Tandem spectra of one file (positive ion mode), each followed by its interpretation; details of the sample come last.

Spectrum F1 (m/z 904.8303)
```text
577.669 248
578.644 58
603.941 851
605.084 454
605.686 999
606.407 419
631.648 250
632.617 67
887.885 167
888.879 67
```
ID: Best ion formula, uncertain: C57H110NO6+. Some main peaks are unassigned, so the spectrum may be mixed. Retention 28.4 min.

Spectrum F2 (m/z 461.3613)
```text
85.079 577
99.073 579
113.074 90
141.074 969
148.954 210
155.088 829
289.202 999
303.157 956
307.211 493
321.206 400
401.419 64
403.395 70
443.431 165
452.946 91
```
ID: Ion formula C29H49O4+; adduct and structure open. This scan alone may not settle the call. Some main peaks are unassigned, so the spectrum may be mixed. Retention 24.9 min.

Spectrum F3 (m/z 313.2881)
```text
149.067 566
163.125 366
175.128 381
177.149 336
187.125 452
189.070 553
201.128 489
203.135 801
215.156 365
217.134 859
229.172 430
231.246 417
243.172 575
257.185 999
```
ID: Not annotated. Retention 28.4 min.

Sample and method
Mass spectrometer: LTQ Velos ETD
Study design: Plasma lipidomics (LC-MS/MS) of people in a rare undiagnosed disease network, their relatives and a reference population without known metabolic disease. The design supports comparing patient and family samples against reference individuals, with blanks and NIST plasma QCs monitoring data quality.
Method: LC-MS/MS lipidomics positive mode
Run type: pooled QC
Dataset: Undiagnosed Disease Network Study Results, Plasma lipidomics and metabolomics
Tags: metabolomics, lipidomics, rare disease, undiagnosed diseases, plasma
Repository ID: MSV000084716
